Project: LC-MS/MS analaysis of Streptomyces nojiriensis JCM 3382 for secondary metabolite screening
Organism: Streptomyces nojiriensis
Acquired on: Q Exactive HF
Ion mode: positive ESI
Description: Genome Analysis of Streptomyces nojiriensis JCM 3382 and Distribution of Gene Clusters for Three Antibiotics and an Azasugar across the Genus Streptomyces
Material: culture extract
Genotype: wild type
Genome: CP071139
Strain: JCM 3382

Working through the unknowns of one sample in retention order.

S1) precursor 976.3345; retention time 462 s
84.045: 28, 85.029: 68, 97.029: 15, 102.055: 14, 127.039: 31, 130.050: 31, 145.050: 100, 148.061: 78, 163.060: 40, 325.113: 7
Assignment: By mass alone: 130.050 C5H8NO3+, 127.039 C6H7O3+, 102.055 C4H8NO2+, 97.029 C5H5O2+, 85.029 C4H5O2+, 84.045 C4H6NO+. Formula: undetermined. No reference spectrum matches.

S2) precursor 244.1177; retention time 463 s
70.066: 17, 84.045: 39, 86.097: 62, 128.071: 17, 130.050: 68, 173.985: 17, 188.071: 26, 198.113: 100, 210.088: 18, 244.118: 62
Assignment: Ion formula probably C11H18NO5+. Another ion of the same compound would help confirm this.
Peak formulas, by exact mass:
  m/z 244.118 C11H18NO5+ precursor
  m/z 198.113 C10H16NO3+
  m/z 130.050 C5H8NO3+
  m/z 128.071 C6H10NO2+
  m/z 86.097 C5H12N+
  m/z 84.045 C4H6NO+
  m/z 70.066 C4H8N+

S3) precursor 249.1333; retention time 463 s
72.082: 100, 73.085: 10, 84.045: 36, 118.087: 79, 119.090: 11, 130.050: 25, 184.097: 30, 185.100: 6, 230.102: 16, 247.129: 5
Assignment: By mass alone: 118.087 C5H12NO2+, 84.045 C4H6NO+. Formula: undetermined. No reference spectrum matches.

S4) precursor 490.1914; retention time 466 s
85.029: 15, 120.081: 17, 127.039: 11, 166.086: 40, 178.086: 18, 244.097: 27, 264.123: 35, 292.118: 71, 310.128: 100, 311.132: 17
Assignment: Ion C21H32NO12+, likely [M+H]+ of C21H31NO12; structure open.

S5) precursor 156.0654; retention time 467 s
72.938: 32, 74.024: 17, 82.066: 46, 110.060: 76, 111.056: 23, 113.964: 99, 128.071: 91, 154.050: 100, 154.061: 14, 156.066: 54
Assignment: Ion formula probably C7H10NO3+.

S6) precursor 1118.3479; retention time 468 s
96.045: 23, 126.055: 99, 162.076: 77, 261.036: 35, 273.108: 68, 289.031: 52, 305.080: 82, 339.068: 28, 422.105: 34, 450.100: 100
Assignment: By mass alone: 126.055 C6H8NO2+, 96.045 C5H6NO+. Formula: undetermined. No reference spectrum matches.

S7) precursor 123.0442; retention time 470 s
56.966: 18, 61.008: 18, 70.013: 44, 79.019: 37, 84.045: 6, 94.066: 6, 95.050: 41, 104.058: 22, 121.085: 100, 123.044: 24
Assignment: The ion is C7H7O2+. May be an in-source fragment. Some main peaks are unassigned, so the spectrum may be mixed.

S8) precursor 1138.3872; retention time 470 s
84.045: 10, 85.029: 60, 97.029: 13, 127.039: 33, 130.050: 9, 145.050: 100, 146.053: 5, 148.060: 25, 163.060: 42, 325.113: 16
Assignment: By mass alone: 130.050 C5H8NO3+, 127.039 C6H7O3+, 97.029 C5H5O2+, 85.029 C4H5O2+, 84.045 C4H6NO+. Formula: undetermined. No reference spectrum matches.

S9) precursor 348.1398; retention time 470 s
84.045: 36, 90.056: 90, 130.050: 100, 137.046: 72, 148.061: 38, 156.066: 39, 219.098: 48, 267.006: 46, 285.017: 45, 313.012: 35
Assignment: [M+H]+ of C13H21N3O8; a weak lead is CC(NC(=O)CCC(NC(=O)CCC(N)C(=O)O)C(=O)O)C(=O)O or something close to it.
Peak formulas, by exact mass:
  m/z 219.098 C8H15N2O5+
  m/z 156.066 C7H10NO3+
  m/z 148.061 C5H10NO4+
  m/z 137.046 C4H9O5+
  m/z 130.050 C5H8NO3+
  m/z 90.056 C3H8NO2+
  m/z 84.045 C4H6NO+
Ranked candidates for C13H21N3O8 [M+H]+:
  CC(NC(=O)CCC(NC(=O)CCC(N)C(=O)O)C(=O)O)C(=O)O: 32%
  not listed: 68%

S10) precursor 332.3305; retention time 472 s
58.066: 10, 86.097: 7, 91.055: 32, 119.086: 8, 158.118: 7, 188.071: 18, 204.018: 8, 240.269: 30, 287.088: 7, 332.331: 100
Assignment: Ion formula probably C23H42N+. Class: Benzene and substituted derivatives.
Peak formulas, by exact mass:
  m/z 332.331 C23H42N+ precursor
  m/z 240.269 C16H34N+
  m/z 119.086 C9H11+
  m/z 91.055 C7H7+
  m/z 86.097 C5H12N+
  m/z 58.066 C3H8N+

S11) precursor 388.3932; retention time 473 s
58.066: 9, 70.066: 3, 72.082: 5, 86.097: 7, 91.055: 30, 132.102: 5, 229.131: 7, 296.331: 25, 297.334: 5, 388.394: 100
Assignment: Ion formula probably C27H50N+.
Peak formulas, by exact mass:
  m/z 388.394 C27H50N+ precursor
  m/z 296.331 C20H42N+
  m/z 91.055 C7H7+
  m/z 86.097 C5H12N+
  m/z 72.082 C4H10N+
  m/z 70.066 C4H8N+
  m/z 58.066 C3H8N+

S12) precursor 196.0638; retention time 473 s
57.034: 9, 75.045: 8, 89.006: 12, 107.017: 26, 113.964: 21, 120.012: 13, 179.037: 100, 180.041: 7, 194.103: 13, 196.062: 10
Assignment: Ion C6H14NO4S+, likely [M+H]+ of C6H13NO4S; structure open.
Peak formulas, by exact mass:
  m/z 179.037 C6H11O4S+
  m/z 120.012 C3H6NO2S+
  m/z 107.017 C3H7O2S+
  m/z 89.006 C3H5OS+
  m/z 75.045 C3H7O2+
  m/z 57.034 C3H5O+
Ranked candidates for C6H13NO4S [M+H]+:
  2-amino-3-(2,3-dihydroxypropylsulfanyl)propanoic acid, NC(CSCC(O)CO)C(=O)O: 16%
  not listed: 84%

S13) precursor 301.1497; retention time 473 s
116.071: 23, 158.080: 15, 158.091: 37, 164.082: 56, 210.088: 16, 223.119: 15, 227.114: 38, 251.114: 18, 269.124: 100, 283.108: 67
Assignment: Losses from the precursor: CH4O to 269.124, C3H9NO2 to 210.088. By mass alone: 164.082 C8H10N3O+, 116.071 C5H10NO2+. Formula: undetermined. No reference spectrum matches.

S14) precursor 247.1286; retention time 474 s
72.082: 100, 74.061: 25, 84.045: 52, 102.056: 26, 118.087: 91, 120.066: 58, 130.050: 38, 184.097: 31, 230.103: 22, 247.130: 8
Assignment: Tentatively gamma-glutamylvaline, CC(C)C(NC(=O)CCC(N)C(=O)O)C(=O)O (C10H18N2O5, [M+H]+). Class: Carboxylic acids and derivatives.
Peak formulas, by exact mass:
  m/z 247.130 C10H19N2O5+ precursor
  m/z 230.103 C10H16NO5+
  m/z 184.097 C9H14NO3+
  m/z 130.050 C5H8NO3+
  m/z 120.066 C4H10NO3+
  m/z 118.087 C5H12NO2+
  m/z 102.056 C4H8NO2+
  m/z 84.045 C4H6NO+
  m/z 74.061 C3H8NO+
  m/z 72.082 C4H10N+
Ranked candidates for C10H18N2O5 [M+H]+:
  gamma-glutamylvaline, CC(C)C(NC(=O)CCC(N)C(=O)O)C(=O)O: 68%
  2-amino-5-[[(1S)-1-carboxybutyl]amino]-5-oxopentanoic acid, CCCC(NC(=O)CCC(N)C(=O)O)C(=O)O: 4%
  not listed: 28%

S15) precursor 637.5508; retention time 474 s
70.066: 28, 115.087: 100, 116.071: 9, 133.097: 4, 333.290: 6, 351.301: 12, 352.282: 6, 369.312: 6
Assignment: Ion C38H73N2O5+, likely [M+H]+ of C38H72N2O5; structure open. Class: Carboxylic acids and derivatives.
Peak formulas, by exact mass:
  m/z 369.312 C21H41N2O3+
  m/z 133.097 C5H13N2O2+
  m/z 116.071 C5H10NO2+
  m/z 115.087 C5H11N2O+
  m/z 70.066 C4H8N+
Ranked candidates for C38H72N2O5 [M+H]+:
  CCCCCCCCC=CCCCCCCCC(=O)OC(CCCCCCC)CCCCCCC(=O)NC(CCCN)C(=O)O: 12%
  CCCCCCC=CCCCCCCCC(=O)OC(CCCCCCCC)CCCCCCCC(=O)NC(CCCN)C(=O)O: 4%
  CCCCCCCCC=CCCCCCCCC(=O)OC(CCCCCCCCCCCC)CC(=O)NC(CCCN)C(=O)O (in silico): 4%
  CCCCCCCCC=CCCCCCCCCCC(=O)OC(CCCCCC)CCCCCC(=O)NC(CCCN)C(=O)O: 3%
  not listed: 77%

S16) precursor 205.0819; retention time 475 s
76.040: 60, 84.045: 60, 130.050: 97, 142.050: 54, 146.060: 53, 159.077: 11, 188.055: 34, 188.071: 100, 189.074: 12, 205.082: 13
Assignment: Tentatively Glutamylglycine, NC(CCC(=O)NCC(=O)O)C(=O)O (C7H12N2O5, [M+H]+). Class: Carboxylic acids and derivatives.
Peak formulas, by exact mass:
  m/z 205.082 C7H13N2O5+ precursor
  m/z 188.055 C7H10NO5+
  m/z 159.077 C6H11N2O3+
  m/z 142.050 C6H8NO3+
  m/z 130.050 C5H8NO3+
  m/z 84.045 C4H6NO+
  m/z 76.040 C2H6NO2+
Ranked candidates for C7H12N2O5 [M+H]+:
  Glutamylglycine, NC(CCC(=O)NCC(=O)O)C(=O)O: 69%
  not listed: 31%

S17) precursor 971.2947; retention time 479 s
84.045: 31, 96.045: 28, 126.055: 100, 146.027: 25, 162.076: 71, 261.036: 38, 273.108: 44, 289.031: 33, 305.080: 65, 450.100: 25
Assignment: Ion formula probably C34H59N4O24S2+.
Peak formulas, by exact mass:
  m/z 305.080 C17H11N3O3+•
  m/z 289.031 C9H9N2O9+
  m/z 273.108 C11H17N2O6+
  m/z 162.076 C6H12NO4+
  m/z 146.027 C5H8NO2S+
  m/z 126.055 C6H8NO2+
  m/z 96.045 C5H6NO+
  m/z 84.045 C4H6NO+

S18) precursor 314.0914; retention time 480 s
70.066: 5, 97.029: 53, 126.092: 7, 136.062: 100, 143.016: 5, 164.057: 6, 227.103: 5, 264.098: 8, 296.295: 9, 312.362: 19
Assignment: Ion C11H16N5O4S+, likely [M+H]+ of C11H15N5O4S; structure open. Class: 5'-deoxyribonucleosides.
Peak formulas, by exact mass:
  m/z 227.103 C10H15N2O4+
  m/z 164.057 C6H6N5O+
  m/z 143.016 C6H7O2S+
  m/z 136.062 C5H6N5+
  m/z 126.092 C7H12NO+
  m/z 97.029 C5H5O2+
  m/z 70.066 C4H8N+
Ranked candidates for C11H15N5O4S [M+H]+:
  5'-Deoxy-5'-(methylsulfinyl)adenosine, C[S+]([O-])CC1OC(n2cnc3c(N)ncnc32)C(O)C1O: 30%
  not listed: 70%

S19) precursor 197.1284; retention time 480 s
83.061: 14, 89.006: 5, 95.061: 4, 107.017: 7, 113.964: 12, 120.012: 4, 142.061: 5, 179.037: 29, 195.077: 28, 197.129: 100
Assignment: Ion formula probably C10H17N2O2+. Another ion of the same compound would help confirm this.

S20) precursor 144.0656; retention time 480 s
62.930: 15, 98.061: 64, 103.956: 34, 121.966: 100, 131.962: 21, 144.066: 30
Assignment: The ion is C6H10NO3+. May be an in-source fragment. Some main peaks are unassigned, so the spectrum may be mixed.

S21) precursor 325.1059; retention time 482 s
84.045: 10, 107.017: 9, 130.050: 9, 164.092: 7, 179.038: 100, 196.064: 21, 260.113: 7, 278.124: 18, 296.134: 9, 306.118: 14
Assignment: Ion formula probably C11H21N2O7S+.
Peak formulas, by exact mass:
  m/z 278.124 C11H20NO7+
  m/z 260.113 C11H18NO6+
  m/z 196.064 C6H14NO4S+
  m/z 179.038 C6H11O4S+
  m/z 164.092 C6H14NO4+
  m/z 130.050 C5H8NO3+
  m/z 107.017 C3H7O2S+
  m/z 84.045 C4H6NO+

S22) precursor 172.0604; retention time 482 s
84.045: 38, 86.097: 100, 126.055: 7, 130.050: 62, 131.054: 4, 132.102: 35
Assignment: Ion formula probably C7H10NO4+. May be an in-source fragment. Some main peaks are unassigned, so the spectrum may be mixed.

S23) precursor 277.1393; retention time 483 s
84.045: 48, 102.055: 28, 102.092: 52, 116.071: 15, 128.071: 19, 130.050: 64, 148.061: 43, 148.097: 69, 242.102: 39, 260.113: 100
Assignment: Ion C11H21N2O6+, likely [M+H]+ of C11H20N2O6; structure open. Class: Carboxylic acids and derivatives.
Peak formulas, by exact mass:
  m/z 260.113 C11H18NO6+
  m/z 242.102 C11H16NO5+
  m/z 148.097 C6H14NO3+
  m/z 148.061 C5H10NO4+
  m/z 130.050 C5H8NO3+
  m/z 128.071 C6H10NO2+
  m/z 116.071 C5H10NO2+
  m/z 102.092 C5H12NO+
  m/z 102.055 C4H8NO2+
  m/z 84.045 C4H6NO+

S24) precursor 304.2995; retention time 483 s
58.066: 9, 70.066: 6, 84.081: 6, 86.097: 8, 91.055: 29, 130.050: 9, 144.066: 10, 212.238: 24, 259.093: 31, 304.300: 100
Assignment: Ion formula probably C21H38N+. The call may need more than this one scan.

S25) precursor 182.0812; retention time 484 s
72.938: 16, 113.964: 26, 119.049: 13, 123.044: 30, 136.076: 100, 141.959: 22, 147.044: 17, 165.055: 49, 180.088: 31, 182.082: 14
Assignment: [M+H]+ of C9H11NO3, probably Tyrosine, NC(Cc1ccc(O)cc1)C(=O)O. Class: Carboxylic acids and derivatives.
Peak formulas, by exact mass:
  m/z 182.082 C9H12NO3+ precursor
  m/z 165.055 C9H9O3+
  m/z 147.044 C9H7O2+
  m/z 136.076 C8H10NO+ tyrosine immonium
  m/z 123.044 C7H7O2+
  m/z 119.049 C8H7O+
Ranked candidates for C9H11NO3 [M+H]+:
  Tyrosine, NC(Cc1ccc(O)cc1)C(=O)O: 88%
  not listed: 12%

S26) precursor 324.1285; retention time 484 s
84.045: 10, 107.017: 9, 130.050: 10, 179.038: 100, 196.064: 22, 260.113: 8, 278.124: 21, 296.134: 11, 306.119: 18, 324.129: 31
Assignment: Losses from the precursor: H2O to 306.119, CO to 296.134, CH2O2 to 278.124. By mass alone: 130.050 C5H8NO3+, 84.045 C4H6NO+. Formula: undetermined. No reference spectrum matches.

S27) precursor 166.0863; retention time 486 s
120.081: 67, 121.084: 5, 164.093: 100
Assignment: Ion C9H12NO2+, likely [M+H]+ of C9H11NO2; structure open. Some main peaks are unassigned, so the spectrum may be mixed.

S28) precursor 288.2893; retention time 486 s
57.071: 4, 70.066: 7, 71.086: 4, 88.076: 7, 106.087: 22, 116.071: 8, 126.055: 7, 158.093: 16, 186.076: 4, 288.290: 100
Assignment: Ion formula probably C17H38NO2+.
Peak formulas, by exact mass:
  m/z 288.290 C17H38NO2+ precursor
  m/z 106.087 C4H12NO2+
  m/z 88.076 C4H10NO+
  m/z 71.086 C5H11+
  m/z 70.066 C4H8N+
  m/z 57.071 C4H9+
Ranked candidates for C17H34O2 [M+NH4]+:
  Methyl hexadecanoate, CCCCCCCCCCCCCCCC(=O)OC: 10%
  FA 17:0, CCCCCCCCCCCCCCCCC(=O)O: 4%
  not listed: 86%

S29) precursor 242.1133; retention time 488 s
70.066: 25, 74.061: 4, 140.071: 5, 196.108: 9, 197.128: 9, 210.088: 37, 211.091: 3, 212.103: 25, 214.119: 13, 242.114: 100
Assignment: Losses from the precursor: CO to 214.119, CH2O to 212.103, CH4O to 210.088, CH2O2 to 196.108. By mass alone: 140.071 C7H10NO2+, 74.061 C3H8NO+. Formula: undetermined. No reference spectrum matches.

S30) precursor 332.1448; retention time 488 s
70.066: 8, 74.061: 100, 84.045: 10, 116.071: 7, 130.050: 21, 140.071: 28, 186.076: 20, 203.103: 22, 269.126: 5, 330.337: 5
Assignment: Ion C13H22N3O7+, likely [M+H]+ of C13H21N3O7; structure open.
Peak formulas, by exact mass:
  m/z 203.103 C8H15N2O4+
  m/z 186.076 C8H12NO4+
  m/z 140.071 C7H10NO2+
  m/z 130.050 C5H8NO3+
  m/z 116.071 C5H10NO2+
  m/z 84.045 C4H6NO+
  m/z 74.061 C3H8NO+
  m/z 70.066 C4H8N+
